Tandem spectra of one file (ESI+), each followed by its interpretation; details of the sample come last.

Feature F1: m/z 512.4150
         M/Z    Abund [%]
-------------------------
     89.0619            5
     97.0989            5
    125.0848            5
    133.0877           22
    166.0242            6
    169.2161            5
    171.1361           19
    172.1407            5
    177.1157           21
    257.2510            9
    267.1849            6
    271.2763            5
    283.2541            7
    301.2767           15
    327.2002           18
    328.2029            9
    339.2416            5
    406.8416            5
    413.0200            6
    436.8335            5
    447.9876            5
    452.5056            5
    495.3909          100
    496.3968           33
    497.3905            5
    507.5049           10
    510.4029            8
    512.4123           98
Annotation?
The ion is C26H58NO8+. A better scan would help confirm this. Eluted at 6.6 min.
Peak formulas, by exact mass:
- 512.4123 C26H58NO8+ precursor
- 495.3909 C26H55O8+ loss of NH3
- 339.2416 C16H35O7+
- 327.2002 C14H31O8+
- 171.1361 C10H19O2+
- 133.0877 C6H13O3+

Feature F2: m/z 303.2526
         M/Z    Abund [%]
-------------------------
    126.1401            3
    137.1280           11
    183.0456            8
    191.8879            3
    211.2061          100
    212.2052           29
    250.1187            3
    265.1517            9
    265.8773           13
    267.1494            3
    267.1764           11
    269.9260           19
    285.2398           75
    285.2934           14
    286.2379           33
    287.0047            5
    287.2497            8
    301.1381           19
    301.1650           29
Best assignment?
Tentatively the lipid MG 14:0 (C17H34O4, [M+H]+). Eluted at 6.5 min.

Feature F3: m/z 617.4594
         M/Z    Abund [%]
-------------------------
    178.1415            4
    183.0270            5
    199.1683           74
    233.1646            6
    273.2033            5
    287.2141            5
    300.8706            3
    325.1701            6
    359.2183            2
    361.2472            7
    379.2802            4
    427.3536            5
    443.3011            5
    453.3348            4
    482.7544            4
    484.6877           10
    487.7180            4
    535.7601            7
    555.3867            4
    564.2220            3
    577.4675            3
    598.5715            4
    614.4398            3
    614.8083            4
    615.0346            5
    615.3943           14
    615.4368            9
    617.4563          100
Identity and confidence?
[M+Na]+ of C32H66O9; a weak lead is CCCCCCCCCCCCCCCCOCCOCCOCCOCCOCCOCCOCCOCCO or something close to it. This ion alone may not settle the call. Eluted at 7.9 min.
Peak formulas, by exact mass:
- 617.4563 C32H66NaO9+ precursor
- 443.3011 C22H44NaO7+
- 273.2033 C15H29O4+
- 199.1683 C12H23O2+

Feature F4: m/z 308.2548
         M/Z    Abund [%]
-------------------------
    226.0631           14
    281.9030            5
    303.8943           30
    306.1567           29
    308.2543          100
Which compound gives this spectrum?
Tentative composition C17H35NNaO2+. This ion alone may not settle the call. Eluted at 6.5 min.

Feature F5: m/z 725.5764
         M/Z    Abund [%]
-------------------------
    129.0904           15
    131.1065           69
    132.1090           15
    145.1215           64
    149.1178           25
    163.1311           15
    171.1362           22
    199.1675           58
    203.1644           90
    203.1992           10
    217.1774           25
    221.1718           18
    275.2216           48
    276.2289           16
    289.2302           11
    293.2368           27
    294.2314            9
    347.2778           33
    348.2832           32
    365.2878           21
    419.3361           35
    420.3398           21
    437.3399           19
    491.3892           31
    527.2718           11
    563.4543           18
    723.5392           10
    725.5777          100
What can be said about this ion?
Fragments with one fitting formula: 163.1311 C8H19O3+. Eluted at 8.1 min.

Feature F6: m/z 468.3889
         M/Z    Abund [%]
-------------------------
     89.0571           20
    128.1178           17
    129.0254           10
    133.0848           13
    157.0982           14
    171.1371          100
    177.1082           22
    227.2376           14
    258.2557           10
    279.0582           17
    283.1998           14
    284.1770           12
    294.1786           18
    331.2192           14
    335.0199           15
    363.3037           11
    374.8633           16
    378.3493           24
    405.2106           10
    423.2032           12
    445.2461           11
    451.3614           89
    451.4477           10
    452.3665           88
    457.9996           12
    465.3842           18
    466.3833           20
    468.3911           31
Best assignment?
Tentative composition C24H54NO7+. A better scan would help confirm this. Eluted at 6.7 min.

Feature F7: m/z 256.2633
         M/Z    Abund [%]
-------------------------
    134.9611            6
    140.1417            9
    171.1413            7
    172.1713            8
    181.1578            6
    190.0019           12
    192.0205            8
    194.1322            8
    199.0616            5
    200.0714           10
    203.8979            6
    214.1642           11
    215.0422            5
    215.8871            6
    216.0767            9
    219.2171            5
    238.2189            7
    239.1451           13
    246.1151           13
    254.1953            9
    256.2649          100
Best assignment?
Tentative composition C16H34NO+. A better scan would help confirm this. Eluted at 7.1 min.

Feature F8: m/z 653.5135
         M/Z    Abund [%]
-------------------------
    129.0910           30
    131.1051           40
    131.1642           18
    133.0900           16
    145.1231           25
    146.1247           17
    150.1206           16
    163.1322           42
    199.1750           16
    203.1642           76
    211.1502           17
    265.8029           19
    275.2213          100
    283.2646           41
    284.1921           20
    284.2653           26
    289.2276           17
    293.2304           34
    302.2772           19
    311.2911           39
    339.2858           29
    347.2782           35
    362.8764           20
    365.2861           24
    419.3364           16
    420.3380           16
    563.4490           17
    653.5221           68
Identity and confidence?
Fragments with one fitting formula: 163.1322 C8H19O3+. Tentative formulas, best first: C35H74O8P+, score 0.15. Eluted at 7.6 min.

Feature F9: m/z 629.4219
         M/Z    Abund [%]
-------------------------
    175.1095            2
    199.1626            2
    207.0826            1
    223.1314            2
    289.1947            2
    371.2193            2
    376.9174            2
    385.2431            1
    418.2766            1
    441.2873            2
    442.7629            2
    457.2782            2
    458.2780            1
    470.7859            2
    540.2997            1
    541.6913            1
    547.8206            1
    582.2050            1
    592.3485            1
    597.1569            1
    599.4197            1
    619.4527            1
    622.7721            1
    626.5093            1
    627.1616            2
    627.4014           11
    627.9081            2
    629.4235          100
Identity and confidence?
Tentative composition C32H62NaO10+. This ion alone may not settle the call. Eluted at 7.8 min.

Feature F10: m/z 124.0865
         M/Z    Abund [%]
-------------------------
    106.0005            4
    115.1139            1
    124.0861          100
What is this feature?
Tentative composition C6H10N3+. A better scan would help confirm this. Eluted at 7.6 min.

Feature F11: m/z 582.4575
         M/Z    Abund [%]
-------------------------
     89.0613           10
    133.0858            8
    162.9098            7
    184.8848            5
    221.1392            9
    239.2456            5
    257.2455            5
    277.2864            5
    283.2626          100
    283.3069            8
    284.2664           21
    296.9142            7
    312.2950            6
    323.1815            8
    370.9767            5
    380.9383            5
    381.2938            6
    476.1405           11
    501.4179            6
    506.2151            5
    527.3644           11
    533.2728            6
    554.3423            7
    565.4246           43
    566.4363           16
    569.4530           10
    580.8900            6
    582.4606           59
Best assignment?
[M+NH4]+ of C30H60O9; a weak lead is CCCCCCCCCCCCCCCC(=O)OCCOCCOCCOCCOCCOCCOCCO or something close to it. A better scan would help confirm this. Eluted at 7.6 min.
Possible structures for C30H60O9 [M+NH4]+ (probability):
- CCCCCCCCCCCCCCCC(=O)OCCOCCOCCOCCOCCOCCOCCO: 0.70
- something else: 0.30
Peak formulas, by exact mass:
- 582.4606 C30H64NO9+ precursor
- 501.4179 C29H57O6+ loss of CH7NO3
- 283.2626 C18H35O2+
- 277.2864 C20H37+
- 257.2455 C16H33O2+
- 221.1392 C10H21O5+
- 133.0858 C6H13O3+
- 89.0613 C4H9O2+

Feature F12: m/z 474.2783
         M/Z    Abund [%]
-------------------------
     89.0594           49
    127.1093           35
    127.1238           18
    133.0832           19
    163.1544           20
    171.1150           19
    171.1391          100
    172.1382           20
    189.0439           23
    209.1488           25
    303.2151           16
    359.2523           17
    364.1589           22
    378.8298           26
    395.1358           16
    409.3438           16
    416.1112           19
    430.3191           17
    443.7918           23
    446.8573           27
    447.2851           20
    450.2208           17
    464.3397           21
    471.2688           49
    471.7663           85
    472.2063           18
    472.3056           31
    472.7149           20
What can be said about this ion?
Fragments with one fitting formula: 163.1544 C6H19N4O+, 127.1238 C7H15N2+, 89.0594 C4H9O2+. Possible markers: 89.0594 (polyethylene glycol unit). Eluted at 6.5 min.

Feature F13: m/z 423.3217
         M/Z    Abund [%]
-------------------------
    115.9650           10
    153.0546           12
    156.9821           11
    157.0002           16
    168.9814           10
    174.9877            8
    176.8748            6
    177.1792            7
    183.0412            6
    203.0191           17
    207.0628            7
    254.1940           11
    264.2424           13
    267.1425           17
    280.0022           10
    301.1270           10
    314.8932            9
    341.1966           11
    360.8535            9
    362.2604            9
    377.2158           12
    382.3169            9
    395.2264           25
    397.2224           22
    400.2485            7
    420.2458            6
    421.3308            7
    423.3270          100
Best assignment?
Tentative composition C27H44NaO2+. This ion alone may not settle the call. Much of the strong signal is not assigned to this ion. Eluted at 8.2 min.

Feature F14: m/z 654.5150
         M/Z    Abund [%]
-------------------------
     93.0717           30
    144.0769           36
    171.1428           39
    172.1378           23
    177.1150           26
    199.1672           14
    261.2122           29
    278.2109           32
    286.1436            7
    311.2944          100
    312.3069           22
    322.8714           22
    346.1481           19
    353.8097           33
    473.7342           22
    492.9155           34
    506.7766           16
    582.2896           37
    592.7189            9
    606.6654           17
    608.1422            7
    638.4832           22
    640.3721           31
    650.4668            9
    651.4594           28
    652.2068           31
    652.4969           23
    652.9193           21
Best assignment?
Tentative composition C34H72NO10+. Eluted at 8.1 min.

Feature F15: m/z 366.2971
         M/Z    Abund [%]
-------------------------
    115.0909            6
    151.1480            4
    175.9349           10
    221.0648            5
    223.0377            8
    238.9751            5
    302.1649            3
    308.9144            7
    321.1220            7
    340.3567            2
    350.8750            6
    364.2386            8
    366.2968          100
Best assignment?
Tentative composition C20H41NNaO3+. This ion alone may not settle the call. Eluted at 6.5 min.

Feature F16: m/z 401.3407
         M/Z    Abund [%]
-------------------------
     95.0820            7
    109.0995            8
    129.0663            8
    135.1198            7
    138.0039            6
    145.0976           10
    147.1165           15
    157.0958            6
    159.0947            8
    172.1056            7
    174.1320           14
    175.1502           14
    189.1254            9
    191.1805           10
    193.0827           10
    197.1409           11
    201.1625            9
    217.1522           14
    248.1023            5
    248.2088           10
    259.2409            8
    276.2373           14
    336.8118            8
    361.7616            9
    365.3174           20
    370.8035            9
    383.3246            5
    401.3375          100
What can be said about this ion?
Tentative composition C27H45O2+. Eluted at 8.1 min.

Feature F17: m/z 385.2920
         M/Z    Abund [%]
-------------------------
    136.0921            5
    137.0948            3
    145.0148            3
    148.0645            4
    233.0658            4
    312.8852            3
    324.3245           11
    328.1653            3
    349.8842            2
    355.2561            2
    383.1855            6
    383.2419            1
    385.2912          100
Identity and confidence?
The ion is C20H42NaO5+. This ion alone may not settle the call. Eluted at 6.7 min.

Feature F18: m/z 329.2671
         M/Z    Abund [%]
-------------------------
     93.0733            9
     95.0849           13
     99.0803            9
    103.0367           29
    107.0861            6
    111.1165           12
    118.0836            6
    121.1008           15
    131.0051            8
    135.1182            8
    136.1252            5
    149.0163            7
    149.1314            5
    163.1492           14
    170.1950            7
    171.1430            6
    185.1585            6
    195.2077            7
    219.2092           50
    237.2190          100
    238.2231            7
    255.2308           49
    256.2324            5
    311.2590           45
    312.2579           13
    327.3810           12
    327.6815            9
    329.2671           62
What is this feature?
Tentatively the lipid MG 16:1 (C19H36O4, [M+H]+). A better scan would help confirm this. Eluted at 6.7 min.
Peak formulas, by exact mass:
- 329.2671 C19H37O4+ precursor
- 311.2590 C19H35O3+ loss of H2O
- 255.2308 C16H31O2+ loss of C3H6O2
- 237.2190 C16H29O+ loss of C3H8O3
- 219.2092 C16H27+
- 163.1492 C12H19+
- 149.1314 C11H17+
- 135.1182 C10H15+
- 121.1008 C9H13+
- 111.1165 C8H15+
- 107.0861 C8H11+
- 99.0803 C6H11O+
- 95.0849 C7H11+

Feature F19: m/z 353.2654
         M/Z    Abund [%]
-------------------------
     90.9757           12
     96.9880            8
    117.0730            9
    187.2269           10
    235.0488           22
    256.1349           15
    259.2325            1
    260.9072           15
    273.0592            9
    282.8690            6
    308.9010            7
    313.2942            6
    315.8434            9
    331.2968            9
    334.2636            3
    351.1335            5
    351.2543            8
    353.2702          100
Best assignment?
Tentative composition C19H38NaO4+. This ion alone may not settle the call. Eluted at 7.1 min.

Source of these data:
Species: Homo sapiens
Instrument: maXis
Study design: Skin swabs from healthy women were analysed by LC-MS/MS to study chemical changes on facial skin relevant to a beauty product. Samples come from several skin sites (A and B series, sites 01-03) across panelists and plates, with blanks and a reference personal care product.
This injection: clinical group: healthy; extract: ethanol-water 1:1; material: facial skin swab; method: C18 reverse phase, ESI positive, maXis
Title: Shiseido skin samples
